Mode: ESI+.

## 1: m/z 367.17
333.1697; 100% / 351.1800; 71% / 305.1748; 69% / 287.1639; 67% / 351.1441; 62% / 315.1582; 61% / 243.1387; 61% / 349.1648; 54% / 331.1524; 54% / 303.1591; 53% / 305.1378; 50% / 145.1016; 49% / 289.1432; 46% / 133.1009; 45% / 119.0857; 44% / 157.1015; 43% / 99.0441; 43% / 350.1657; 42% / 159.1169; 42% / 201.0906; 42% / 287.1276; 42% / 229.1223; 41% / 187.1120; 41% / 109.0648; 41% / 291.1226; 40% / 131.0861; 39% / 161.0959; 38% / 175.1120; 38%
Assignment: Probably not a sample metabolite as such: calcium adduct ion, CaC14H33NO5S+. Estimated probability 0.53. Retention 6.7 min.

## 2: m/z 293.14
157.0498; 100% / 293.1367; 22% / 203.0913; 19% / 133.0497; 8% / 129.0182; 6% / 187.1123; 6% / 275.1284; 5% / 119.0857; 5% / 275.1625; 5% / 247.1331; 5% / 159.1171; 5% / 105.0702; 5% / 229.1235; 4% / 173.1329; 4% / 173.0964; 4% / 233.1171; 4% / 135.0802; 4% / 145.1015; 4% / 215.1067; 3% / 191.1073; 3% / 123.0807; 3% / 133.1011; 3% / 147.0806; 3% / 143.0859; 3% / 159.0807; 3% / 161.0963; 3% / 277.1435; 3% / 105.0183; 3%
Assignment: No confident formula. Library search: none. Retention 6.7 min.

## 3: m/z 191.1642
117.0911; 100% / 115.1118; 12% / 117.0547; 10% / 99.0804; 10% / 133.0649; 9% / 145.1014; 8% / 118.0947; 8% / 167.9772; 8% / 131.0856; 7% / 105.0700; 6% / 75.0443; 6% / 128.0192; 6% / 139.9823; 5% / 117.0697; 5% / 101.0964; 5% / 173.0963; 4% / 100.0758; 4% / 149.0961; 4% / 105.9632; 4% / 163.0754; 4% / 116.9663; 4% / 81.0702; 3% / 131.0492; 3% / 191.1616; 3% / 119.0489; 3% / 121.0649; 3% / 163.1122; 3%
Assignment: Fragments with one fitting formula: 75.0443 C3H7O2+. No confident formula. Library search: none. Retention 6.7 min.

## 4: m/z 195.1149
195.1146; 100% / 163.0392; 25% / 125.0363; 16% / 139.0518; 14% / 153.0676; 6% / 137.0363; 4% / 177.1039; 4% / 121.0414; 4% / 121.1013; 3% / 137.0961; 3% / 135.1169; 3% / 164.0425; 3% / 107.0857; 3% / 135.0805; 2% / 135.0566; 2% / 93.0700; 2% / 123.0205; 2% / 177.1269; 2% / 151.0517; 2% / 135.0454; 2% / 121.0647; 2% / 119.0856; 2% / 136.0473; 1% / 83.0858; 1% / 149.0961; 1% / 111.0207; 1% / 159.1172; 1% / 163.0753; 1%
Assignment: Fragments with one fitting formula: 121.1013 C9H13+, 119.0856 C9H11+, 107.0857 C8H11+, 93.0700 C7H9+, 83.0858 C6H11+. No confident formula. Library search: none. Retention 6.7 min.

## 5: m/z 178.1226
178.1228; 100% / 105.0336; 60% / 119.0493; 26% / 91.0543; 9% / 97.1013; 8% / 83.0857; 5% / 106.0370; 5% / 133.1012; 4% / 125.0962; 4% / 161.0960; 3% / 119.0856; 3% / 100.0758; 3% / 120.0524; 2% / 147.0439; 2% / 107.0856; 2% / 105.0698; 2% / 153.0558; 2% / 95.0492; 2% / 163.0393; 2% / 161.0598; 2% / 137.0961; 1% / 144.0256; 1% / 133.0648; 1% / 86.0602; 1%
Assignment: Fragments with one fitting formula: 133.1012 C10H13+, 97.1013 C7H13+, 91.0543 C7H7+, 83.0857 C6H11+. No confident formula. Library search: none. Retention 6.7 min.

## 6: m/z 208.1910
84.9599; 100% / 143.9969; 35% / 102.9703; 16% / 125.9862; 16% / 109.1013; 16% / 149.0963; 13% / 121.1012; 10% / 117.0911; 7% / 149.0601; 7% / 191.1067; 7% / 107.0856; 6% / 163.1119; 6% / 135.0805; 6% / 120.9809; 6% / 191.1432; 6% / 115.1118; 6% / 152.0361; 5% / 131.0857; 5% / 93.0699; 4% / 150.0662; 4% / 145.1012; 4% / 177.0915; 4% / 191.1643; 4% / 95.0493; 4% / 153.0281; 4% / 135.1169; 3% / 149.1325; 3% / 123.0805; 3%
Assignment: No confident formula. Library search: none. Retention 6.7 min.

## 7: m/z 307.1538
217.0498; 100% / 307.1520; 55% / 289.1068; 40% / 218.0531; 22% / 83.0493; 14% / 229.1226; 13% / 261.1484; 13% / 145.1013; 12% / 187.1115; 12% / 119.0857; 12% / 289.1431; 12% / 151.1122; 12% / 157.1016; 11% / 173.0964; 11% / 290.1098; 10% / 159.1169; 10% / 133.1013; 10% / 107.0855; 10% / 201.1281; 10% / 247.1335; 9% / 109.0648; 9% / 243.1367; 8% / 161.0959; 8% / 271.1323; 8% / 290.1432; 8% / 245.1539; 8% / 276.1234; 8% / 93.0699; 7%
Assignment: Fragments with one fitting formula: 159.1169 C12H15+, 157.1016 C12H13+, 145.1013 C11H13+, 133.1013 C10H13+, 119.0857 C9H11+, 107.0855 C8H11+, 93.0699 C7H9+. No confident formula. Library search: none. Retention 6.7 min.

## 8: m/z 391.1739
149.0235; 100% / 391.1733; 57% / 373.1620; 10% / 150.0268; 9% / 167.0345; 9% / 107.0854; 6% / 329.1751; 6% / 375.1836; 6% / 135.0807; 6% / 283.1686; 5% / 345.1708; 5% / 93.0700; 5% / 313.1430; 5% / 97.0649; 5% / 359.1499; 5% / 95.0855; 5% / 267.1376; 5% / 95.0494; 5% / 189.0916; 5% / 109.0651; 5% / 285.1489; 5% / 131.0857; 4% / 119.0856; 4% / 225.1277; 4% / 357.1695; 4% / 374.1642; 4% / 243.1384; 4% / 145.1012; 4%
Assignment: Fragments with one fitting formula: 107.0854 C8H11+. No confident formula. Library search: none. Retention 6.7 min.

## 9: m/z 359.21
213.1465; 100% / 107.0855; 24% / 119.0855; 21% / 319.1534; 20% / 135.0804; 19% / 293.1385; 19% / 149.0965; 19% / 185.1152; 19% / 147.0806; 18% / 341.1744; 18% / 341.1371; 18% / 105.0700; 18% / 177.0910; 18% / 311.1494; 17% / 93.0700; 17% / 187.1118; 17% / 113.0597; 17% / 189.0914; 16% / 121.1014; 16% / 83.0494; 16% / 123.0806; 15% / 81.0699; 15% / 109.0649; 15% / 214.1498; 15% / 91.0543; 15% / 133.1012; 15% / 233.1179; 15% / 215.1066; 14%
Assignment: Fragments with one fitting formula: 133.1012 C10H13+, 121.1014 C9H13+, 119.0855 C9H11+, 107.0855 C8H11+, 105.0700 C8H9+, 93.0700 C7H9+, 91.0543 C7H7+, 81.0699 C6H9+. No confident formula. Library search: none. Retention 6.7 min.

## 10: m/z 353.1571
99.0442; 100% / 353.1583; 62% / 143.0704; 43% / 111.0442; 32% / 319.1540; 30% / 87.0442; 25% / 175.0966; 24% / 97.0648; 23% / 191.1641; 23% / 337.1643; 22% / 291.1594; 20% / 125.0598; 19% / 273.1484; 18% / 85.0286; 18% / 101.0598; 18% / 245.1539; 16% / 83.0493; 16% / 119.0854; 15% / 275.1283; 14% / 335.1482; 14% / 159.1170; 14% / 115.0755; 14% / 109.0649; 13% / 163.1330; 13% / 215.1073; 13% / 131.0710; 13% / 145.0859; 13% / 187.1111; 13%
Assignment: Fragments with one fitting formula: 163.1330 C8H19O3+, 159.1170 C12H15+, 131.0710 C6H11O3+, 119.0854 C9H11+, 87.0442 C4H7O2+, 85.0286 C4H5O2+. No confident formula. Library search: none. Retention 6.7 min.

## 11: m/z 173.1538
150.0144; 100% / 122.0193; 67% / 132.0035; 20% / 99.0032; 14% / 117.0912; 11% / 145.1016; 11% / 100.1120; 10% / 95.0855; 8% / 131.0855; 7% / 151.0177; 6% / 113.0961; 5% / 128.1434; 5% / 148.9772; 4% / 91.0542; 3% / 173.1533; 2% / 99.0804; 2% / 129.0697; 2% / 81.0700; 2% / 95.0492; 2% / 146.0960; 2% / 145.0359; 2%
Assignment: Fragments with one fitting formula: 128.1434 C8H18N+, 100.1120 C6H14N+. No confident formula. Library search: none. Retention 6.7 min.

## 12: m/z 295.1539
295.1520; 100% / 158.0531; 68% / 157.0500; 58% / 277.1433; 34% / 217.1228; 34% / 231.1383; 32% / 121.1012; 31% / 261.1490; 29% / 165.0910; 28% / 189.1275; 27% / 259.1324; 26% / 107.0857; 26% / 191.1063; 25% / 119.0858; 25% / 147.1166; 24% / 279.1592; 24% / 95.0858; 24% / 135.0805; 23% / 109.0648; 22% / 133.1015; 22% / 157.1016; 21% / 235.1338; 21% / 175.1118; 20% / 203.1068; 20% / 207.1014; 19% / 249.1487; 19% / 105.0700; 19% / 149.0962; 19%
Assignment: Fragments with one fitting formula: 157.1016 C12H13+, 147.1166 C11H15+, 133.1015 C10H13+, 121.1012 C9H13+, 119.0858 C9H11+, 107.0857 C8H11+, 105.0700 C8H9+, 95.0858 C7H11+. No confident formula. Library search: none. Retention 6.8 min.

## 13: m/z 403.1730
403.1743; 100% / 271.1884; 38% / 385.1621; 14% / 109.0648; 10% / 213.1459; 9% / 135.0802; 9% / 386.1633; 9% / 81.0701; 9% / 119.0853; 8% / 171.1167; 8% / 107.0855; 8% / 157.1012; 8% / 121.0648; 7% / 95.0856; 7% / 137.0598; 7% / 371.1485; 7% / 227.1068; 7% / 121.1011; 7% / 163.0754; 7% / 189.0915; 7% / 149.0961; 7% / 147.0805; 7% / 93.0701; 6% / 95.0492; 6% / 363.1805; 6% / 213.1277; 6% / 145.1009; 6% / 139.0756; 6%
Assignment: Fragments with one fitting formula: 171.1167 C13H15+, 157.1012 C12H13+, 145.1009 C11H13+, 121.1011 C9H13+, 119.0853 C9H11+, 107.0855 C8H11+, 95.0856 C7H11+, 93.0701 C7H9+, 81.0701 C6H9+. No confident formula. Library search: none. Retention 6.8 min.

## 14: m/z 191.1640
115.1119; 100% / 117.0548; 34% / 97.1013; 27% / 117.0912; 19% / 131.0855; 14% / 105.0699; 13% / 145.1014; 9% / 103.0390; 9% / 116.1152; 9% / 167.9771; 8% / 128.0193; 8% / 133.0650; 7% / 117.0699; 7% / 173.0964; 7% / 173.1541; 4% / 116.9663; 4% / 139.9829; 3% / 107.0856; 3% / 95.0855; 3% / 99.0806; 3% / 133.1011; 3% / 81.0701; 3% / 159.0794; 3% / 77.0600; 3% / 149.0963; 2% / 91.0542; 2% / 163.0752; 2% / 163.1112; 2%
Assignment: No confident formula. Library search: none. Retention 6.8 min.

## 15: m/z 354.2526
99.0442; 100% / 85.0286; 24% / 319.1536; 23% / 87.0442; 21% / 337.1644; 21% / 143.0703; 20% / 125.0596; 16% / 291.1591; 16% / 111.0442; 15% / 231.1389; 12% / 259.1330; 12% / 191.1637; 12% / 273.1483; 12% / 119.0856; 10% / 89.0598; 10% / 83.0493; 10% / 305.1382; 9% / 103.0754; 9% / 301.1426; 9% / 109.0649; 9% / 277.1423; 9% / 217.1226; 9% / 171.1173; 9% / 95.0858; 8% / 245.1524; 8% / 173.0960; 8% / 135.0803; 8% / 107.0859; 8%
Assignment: Fragments with one fitting formula: 171.1173 C13H15+, 119.0856 C9H11+, 107.0859 C8H11+, 95.0858 C7H11+, 89.0598 C4H9O2+, 87.0442 C4H7O2+, 85.0286 C4H5O2+. No confident formula. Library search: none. Retention 6.8 min.

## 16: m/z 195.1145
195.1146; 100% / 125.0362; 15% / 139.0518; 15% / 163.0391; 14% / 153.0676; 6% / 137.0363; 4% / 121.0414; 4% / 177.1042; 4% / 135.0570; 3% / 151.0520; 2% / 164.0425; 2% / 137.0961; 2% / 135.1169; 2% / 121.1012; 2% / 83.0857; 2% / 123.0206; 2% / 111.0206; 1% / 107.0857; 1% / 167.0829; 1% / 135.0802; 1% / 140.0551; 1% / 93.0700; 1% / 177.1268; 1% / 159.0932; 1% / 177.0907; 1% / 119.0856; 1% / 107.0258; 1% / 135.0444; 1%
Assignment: Fragments with one fitting formula: 121.1012 C9H13+, 107.0857 C8H11+, 93.0700 C7H9+, 83.0857 C6H11+. No confident formula. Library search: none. Retention 6.8 min.

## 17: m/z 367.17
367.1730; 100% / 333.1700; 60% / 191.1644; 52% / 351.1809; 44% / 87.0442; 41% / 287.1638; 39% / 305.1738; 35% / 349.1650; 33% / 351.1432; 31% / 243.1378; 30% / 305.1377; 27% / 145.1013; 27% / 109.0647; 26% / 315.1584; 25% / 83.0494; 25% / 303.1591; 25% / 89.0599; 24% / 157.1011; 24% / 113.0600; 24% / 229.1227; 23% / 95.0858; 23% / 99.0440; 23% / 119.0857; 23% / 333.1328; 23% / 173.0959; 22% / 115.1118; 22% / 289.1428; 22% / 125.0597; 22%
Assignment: Likely metal adduct ion. Estimated probability 0.50. Retention 6.8 min.

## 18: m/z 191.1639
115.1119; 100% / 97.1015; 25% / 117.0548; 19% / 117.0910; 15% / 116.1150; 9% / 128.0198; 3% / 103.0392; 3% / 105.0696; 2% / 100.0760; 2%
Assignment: No confident formula. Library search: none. Retention 6.9 min.

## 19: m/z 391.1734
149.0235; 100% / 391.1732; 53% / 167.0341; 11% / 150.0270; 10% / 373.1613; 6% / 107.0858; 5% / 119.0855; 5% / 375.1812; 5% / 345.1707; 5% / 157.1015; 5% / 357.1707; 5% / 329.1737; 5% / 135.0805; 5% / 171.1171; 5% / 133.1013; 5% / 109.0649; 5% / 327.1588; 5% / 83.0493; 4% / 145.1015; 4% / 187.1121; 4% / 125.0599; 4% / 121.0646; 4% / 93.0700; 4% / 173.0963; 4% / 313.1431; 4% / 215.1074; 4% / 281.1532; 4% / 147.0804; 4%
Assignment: Fragments with one fitting formula: 119.0855 C9H11+, 107.0858 C8H11+. No confident formula. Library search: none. Retention 6.9 min.

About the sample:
Source given for the study: environmental samples
Instrument: Q Exactive
Preparation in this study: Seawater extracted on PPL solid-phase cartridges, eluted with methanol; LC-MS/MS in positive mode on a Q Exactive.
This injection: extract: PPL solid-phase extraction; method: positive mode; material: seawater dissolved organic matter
Title: Marine DOM Hawaii K-Bay Survey
Accession: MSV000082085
